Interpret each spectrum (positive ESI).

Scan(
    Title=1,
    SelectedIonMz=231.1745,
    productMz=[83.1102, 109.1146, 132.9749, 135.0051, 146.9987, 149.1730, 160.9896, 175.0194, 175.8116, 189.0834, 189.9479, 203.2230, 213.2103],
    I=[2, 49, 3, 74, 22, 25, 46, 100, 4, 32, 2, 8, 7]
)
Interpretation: Composition C16H23O+; not identified further. A better scan would help confirm this. Much of the strong signal is not assigned to this ion. Retention 12.5 min.

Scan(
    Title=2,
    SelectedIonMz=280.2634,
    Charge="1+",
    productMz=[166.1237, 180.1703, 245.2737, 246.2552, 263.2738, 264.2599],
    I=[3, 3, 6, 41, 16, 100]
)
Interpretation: Composition C18H34NO+; not identified further. A better scan would help confirm this. Much of the strong signal is not assigned to this ion. Retention 12.9 min.

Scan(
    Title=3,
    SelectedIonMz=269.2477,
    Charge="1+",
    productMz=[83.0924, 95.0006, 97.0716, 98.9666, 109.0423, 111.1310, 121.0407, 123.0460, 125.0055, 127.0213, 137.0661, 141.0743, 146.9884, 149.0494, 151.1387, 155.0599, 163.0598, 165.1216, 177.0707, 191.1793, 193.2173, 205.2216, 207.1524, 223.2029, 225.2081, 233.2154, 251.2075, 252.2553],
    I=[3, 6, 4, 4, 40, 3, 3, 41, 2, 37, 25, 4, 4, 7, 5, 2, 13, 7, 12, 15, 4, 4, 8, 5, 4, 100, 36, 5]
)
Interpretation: Composition C17H33O2+; not identified further. A better scan would help confirm this. Much of the strong signal is not assigned to this ion. Retention 13.1 min.

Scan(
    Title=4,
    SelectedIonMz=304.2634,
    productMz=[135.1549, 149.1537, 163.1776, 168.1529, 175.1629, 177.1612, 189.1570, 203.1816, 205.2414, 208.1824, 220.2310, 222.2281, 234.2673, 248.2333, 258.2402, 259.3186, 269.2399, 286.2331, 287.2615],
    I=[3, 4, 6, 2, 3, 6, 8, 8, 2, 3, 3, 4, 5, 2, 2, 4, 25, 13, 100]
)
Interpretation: Ion formula probably C20H34NO+. Estimated probability 0.86. Retention 13.2 min.

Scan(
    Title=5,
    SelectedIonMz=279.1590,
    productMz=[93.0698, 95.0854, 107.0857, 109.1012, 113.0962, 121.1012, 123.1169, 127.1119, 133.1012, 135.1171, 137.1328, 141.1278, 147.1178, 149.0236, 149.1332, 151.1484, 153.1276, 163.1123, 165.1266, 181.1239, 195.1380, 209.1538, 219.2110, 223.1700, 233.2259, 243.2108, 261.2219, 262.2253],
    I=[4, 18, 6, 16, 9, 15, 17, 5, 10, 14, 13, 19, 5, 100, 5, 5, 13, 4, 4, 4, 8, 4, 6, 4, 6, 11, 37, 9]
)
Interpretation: Ion C16H23O4+, likely [M+H]+ of C16H22O4; structure open. Estimated probability 0.95. Retention 13.4 min.
Chance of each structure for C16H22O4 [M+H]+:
  Dibutyl phthalate, CCCCOC(=O)c1ccccc1C(=O)OCCCC: 0.30
  Diisobutyl phthalate, CC(C)COC(=O)c1ccccc1C(=O)OCC(C)C: 0.10
  MEHP, CCCCC(CC)COC(=O)c1ccccc1C(=O)O: 0.04
  other: 0.56

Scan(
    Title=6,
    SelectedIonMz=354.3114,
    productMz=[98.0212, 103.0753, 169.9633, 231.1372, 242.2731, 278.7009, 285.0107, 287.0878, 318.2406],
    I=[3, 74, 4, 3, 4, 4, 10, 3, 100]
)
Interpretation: Likely siloxane background ion. A better scan would help confirm this. Estimated probability 0.93. Retention 13.4 min.

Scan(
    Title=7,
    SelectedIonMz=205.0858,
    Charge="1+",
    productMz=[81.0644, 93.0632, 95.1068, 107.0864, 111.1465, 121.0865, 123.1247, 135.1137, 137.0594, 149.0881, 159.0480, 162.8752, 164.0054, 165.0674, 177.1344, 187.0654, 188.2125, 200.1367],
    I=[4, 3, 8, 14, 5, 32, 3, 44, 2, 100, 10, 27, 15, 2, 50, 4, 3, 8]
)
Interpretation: Composition C12H13O3+; not identified further. A better scan would help confirm this. Much of the strong signal is not assigned to this ion. Retention 13.5 min.

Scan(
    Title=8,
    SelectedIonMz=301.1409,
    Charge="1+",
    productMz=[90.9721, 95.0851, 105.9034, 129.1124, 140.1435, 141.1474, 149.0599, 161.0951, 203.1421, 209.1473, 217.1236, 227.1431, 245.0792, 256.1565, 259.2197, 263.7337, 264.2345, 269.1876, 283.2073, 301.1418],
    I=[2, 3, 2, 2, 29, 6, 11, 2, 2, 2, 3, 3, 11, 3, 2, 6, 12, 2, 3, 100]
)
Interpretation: Neutral losses: C4H8 to 245.0792. Composition C16H22NaO4+; not identified further. A better scan would help confirm this. Retention 13.5 min.

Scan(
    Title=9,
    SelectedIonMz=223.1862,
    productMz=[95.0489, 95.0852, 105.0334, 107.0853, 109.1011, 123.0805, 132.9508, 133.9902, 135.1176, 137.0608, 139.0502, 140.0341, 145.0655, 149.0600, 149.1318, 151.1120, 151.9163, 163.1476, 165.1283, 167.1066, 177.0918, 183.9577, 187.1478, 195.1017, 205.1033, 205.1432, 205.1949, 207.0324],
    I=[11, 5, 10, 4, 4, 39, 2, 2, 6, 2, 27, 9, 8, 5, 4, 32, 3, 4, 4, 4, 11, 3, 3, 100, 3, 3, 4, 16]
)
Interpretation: No formula scored well. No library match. Retention 13.6 min.

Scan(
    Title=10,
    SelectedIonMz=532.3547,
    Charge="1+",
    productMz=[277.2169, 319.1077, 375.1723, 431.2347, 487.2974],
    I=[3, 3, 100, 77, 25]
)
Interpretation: Neutral losses: C2H7N to 487.2974. Ranked ion formulas (unconfirmed): C31H51NO4P+ 0.85. Top candidate: [M+H]+ of C31H50NO4P. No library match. Retention 13.8 min.

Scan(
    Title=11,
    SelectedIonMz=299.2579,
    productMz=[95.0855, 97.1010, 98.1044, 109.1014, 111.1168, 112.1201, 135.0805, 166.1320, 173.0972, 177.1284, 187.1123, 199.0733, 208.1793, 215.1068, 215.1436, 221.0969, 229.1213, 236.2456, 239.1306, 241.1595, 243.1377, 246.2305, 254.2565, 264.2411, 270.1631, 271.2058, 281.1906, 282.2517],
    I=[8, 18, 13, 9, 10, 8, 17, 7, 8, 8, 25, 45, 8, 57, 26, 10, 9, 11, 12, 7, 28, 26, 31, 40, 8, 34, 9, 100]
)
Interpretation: Ion formula probably C18H35O3+. This spectrum alone may not be enough to confirm it. Much of the strong signal is not assigned to this ion. Retention 13.8 min.

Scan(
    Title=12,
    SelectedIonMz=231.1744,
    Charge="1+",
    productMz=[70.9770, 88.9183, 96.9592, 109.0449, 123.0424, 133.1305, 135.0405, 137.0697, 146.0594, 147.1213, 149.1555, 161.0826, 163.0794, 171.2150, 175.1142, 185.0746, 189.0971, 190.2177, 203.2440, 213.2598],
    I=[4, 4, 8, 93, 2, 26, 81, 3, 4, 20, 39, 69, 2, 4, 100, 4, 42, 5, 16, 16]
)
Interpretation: Composition C16H23O+; not identified further. A better scan would help confirm this. Much of the strong signal is not assigned to this ion. Retention 13.9 min.

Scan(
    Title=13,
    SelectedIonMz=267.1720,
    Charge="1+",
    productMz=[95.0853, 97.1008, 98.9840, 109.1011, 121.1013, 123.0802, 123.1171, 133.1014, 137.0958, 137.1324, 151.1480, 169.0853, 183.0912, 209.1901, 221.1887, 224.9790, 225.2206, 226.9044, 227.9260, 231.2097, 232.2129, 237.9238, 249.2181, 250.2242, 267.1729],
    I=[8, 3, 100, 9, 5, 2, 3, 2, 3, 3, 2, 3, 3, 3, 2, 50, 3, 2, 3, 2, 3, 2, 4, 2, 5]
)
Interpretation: Ion formula probably C12H28O4P+. A better scan would help confirm this. Estimated probability 0.68. Retention 14.0 min.

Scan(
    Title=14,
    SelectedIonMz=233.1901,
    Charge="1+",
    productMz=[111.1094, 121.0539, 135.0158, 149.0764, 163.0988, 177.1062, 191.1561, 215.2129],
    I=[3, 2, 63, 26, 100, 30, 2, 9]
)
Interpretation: Composition C16H25O+; not identified further. A better scan would help confirm this. Much of the strong signal is not assigned to this ion. Retention 14.2 min.

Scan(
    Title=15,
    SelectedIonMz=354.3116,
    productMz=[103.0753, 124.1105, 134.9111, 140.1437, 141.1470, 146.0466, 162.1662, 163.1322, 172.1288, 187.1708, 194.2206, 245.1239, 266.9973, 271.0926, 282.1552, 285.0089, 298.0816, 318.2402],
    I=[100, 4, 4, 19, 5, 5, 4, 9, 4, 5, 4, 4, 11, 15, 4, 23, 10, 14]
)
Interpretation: Likely siloxane background ion. A better scan would help confirm this. Estimated probability 0.93. Retention 14.5 min.

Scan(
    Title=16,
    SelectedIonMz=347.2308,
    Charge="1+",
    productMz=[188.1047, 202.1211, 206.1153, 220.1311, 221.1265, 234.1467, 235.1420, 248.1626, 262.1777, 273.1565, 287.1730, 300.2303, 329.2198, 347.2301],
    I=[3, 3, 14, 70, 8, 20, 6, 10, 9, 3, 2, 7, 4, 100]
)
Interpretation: Ion formula probably C18H32N2NaO3+. Estimated probability 0.56. Retention 14.9 min.

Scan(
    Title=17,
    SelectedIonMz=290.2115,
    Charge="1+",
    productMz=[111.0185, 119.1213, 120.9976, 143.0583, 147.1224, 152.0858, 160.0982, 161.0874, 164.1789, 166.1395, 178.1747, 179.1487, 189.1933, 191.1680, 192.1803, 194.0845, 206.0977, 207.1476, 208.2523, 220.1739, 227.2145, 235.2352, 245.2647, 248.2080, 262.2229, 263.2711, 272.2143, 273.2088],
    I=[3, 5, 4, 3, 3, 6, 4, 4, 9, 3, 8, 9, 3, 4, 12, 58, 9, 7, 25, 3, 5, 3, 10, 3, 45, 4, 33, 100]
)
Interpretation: Ion formula probably C18H28NO2+. Much of the strong signal is not assigned to this ion. Retention 15.0 min.

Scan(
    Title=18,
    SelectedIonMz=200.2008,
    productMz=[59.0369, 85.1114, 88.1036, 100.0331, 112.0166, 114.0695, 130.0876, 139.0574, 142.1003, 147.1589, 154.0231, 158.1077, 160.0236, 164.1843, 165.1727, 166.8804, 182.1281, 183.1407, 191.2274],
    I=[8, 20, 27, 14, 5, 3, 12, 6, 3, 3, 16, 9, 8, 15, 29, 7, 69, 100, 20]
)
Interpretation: Ion formula probably C12H26NO+. Much of the strong signal is not assigned to this ion. Retention 15.1 min.

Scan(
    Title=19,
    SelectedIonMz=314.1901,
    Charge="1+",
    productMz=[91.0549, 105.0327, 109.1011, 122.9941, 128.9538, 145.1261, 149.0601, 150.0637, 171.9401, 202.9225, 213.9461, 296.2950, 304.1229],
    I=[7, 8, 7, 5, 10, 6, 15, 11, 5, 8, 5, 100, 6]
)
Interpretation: Fragments with one fitting formula: 109.1011 C8H13+, 91.0549 C7H7+. No formula scored well. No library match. Retention 15.2 min.

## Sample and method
Sample origin: Homo sapiens
Instrument: LTQ Orbitrap Velos
Sample: material: Calu-3 2B4 cells; time: 18 hours; treatment: icMERS-CoV infection; method: lipidomics, positive mode
Title: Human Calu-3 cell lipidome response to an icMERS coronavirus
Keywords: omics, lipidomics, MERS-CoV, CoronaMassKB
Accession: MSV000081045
